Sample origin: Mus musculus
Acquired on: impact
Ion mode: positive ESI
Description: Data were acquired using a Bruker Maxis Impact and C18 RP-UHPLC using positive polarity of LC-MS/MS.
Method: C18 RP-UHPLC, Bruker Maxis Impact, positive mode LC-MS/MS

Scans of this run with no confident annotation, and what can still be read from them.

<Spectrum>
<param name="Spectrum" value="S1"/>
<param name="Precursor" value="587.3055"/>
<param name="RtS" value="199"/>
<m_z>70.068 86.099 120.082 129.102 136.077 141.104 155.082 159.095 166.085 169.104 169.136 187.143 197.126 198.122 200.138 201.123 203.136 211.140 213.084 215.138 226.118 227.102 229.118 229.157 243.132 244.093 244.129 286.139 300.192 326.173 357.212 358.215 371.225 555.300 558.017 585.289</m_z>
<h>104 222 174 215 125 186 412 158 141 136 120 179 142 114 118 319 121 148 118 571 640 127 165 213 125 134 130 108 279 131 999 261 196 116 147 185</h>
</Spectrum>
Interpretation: Fragments with one fitting formula: 155.082 C7H11N2O2+, 129.102 C6H13N2O+.

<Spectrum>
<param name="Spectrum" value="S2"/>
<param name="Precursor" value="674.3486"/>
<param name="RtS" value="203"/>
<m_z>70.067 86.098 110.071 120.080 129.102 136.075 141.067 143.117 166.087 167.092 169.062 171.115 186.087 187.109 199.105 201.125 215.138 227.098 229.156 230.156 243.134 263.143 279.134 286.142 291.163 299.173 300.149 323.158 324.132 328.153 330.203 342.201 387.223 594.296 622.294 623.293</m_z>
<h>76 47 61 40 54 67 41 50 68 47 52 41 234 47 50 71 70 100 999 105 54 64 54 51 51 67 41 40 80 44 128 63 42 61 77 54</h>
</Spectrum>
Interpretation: Fragments with one fitting formula: 136.075 C8H10NO+, 129.102 C6H13N2O+.

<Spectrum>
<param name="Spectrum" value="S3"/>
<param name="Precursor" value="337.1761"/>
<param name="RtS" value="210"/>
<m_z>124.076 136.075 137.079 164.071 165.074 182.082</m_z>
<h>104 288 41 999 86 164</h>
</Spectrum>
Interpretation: Best ion formula, uncertain: C17H25N2O5+. (p = 0.54).
Fragment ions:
m/z 182.082 C9H12NO3+
m/z 164.071 C9H10NO2+
m/z 136.075 C8H10NO+
m/z 124.076 C7H10NO+
